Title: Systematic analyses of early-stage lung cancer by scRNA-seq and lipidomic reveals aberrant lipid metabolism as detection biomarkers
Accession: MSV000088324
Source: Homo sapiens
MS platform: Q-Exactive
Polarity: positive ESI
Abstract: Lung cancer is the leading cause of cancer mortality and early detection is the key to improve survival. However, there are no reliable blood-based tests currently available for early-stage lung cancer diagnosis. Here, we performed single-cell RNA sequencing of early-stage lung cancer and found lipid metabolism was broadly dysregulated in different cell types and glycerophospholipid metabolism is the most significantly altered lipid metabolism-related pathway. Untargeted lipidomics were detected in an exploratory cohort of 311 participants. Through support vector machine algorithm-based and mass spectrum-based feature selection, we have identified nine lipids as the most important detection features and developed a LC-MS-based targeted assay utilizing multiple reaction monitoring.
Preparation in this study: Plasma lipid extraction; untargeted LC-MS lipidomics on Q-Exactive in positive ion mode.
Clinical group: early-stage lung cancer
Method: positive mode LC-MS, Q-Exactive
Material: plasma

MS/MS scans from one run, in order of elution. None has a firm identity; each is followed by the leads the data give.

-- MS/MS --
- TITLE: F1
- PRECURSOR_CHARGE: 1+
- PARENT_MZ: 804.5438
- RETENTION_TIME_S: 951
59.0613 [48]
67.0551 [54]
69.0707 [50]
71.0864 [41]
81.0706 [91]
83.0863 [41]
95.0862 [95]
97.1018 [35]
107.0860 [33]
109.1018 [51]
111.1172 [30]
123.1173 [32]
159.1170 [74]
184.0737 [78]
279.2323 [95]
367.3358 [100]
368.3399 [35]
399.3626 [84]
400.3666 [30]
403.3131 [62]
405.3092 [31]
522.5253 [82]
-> By mass alone: 123.1173 C9H15+, 111.1172 C8H15+, 109.1018 C8H13+, 107.0860 C8H11+, 97.1018 C7H13+, 95.0862 C7H11+, 83.0863 C6H11+, 81.0706 C6H9+, 71.0864 C5H11+, 69.0707 C5H9+, 67.0551 C5H7+, 59.0613 C2H7N2+. No confident formula. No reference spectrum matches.

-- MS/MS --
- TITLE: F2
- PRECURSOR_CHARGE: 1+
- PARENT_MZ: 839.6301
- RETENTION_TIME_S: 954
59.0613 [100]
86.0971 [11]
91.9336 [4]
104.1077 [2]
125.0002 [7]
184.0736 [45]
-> Tentative composition C47H88N2O8P+. Confidence 0.61.
Annotated peaks: m/z 59.0613 C2H7N2+ | m/z 86.0971 C5H12N+ | m/z 125.0002 C2H6O4P+ | m/z 184.0736 C5H15NO4P+

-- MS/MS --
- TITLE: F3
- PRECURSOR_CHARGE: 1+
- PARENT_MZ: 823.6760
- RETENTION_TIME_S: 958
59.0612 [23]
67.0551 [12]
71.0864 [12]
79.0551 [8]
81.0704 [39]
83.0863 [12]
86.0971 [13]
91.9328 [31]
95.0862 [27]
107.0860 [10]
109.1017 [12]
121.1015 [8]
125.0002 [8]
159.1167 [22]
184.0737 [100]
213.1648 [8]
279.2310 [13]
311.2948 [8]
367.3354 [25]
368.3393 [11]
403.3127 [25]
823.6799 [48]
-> By mass alone: 121.1015 C9H13+, 109.1017 C8H13+, 107.0860 C8H11+, 95.0862 C7H11+, 86.0971 C5H12N+, 83.0863 C6H11+, 81.0704 C6H9+, 79.0551 C6H7+, 71.0864 C5H11+, 67.0551 C5H7+, 59.0612 C2H7N2+. No confident formula. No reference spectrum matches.

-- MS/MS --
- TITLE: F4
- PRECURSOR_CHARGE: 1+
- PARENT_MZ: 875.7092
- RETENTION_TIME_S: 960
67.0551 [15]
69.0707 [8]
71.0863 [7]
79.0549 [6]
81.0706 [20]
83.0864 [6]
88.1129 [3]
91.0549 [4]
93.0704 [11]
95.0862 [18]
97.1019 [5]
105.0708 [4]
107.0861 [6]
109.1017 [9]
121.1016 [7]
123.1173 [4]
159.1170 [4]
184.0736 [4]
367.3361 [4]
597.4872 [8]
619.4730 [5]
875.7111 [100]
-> Tentative composition C55H96NaO6+.
Annotated peaks: m/z 67.0551 C5H7+ | m/z 69.0707 C5H9+ | m/z 71.0863 C5H11+ | m/z 79.0549 C6H7+ | m/z 81.0706 C6H9+ | m/z 83.0864 C6H11+ | m/z 91.0549 C7H7+ | m/z 93.0704 C7H9+ | m/z 95.0862 C7H11+ | m/z 97.1019 C7H13+ | m/z 105.0708 C8H9+ | m/z 107.0861 C8H11+ | m/z 109.1017 C8H13+ | m/z 121.1016 C9H13+ | m/z 123.1173 C9H15+ | m/z 159.1170 C12H15+ | m/z 184.0736 C9H12O4+• | m/z 619.4730 C39H64NaO4+ | m/z 875.7111 C55H96NaO6+ precursor

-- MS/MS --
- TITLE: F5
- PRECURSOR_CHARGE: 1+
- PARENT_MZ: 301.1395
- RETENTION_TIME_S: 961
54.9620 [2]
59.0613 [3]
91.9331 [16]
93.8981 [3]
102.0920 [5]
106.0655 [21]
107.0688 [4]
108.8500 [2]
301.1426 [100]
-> Tentative composition C16H22NaO4+. A better scan would help confirm this.

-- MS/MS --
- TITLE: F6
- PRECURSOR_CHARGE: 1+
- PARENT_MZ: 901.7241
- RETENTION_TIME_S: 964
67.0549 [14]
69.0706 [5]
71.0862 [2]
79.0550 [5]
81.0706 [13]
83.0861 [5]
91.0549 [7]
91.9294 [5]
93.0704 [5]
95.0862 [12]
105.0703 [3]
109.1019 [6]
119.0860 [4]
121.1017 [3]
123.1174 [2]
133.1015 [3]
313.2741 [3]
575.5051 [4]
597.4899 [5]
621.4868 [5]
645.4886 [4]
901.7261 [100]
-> Tentative composition C57H98NaO6+.
Annotated peaks: m/z 67.0549 C5H7+ | m/z 69.0706 C5H9+ | m/z 71.0862 C5H11+ | m/z 79.0550 C6H7+ | m/z 81.0706 C6H9+ | m/z 83.0861 C6H11+ | m/z 91.0549 C7H7+ | m/z 93.0704 C7H9+ | m/z 95.0862 C7H11+ | m/z 105.0703 C8H9+ | m/z 109.1019 C8H13+ | m/z 119.0860 C9H11+ | m/z 121.1017 C9H13+ | m/z 123.1174 C9H15+ | m/z 133.1015 C10H13+ | m/z 313.2741 C19H37O3+ | m/z 645.4886 C41H66NaO4+ | m/z 901.7261 C57H98NaO6+ precursor

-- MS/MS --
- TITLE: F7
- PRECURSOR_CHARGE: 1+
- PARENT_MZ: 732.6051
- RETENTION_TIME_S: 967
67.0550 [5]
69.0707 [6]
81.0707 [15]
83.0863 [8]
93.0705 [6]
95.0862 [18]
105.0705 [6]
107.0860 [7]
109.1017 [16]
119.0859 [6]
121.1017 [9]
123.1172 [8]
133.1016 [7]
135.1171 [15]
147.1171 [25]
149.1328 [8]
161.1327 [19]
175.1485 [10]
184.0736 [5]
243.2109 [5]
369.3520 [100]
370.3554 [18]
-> By mass alone: 149.1328 C11H17+, 135.1171 C10H15+, 133.1016 C10H13+, 123.1172 C9H15+, 121.1017 C9H13+, 119.0859 C9H11+, 109.1017 C8H13+, 107.0860 C8H11+, 105.0705 C8H9+, 95.0862 C7H11+, 93.0705 C7H9+, 83.0863 C6H11+, 81.0707 C6H9+, 69.0707 C5H9+, 67.0550 C5H7+. No confident formula. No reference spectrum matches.

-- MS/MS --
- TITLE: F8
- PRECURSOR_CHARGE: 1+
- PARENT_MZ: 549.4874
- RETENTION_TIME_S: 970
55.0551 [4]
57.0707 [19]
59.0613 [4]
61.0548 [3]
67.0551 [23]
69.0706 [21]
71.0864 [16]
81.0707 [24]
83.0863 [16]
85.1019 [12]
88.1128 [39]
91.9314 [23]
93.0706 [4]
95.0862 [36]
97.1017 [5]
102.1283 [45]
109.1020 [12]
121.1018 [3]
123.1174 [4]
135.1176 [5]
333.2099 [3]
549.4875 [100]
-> Ion formula C35H65O4+; adduct and structure open. Class: Glycerolipids. Confidence 1.00.
Annotated peaks: m/z 55.0551 C4H7+ | m/z 57.0707 C4H9+ | m/z 67.0551 C5H7+ | m/z 69.0706 C5H9+ | m/z 71.0864 C5H11+ | m/z 81.0707 C6H9+ | m/z 83.0863 C6H11+ | m/z 85.1019 C6H13+ | m/z 93.0706 C7H9+ | m/z 95.0862 C7H11+ | m/z 97.1017 C7H13+ | m/z 109.1020 C8H13+ | m/z 121.1018 C9H13+ | m/z 123.1174 C9H15+ | m/z 135.1176 C10H15+ | m/z 549.4875 C35H65O4+ precursor
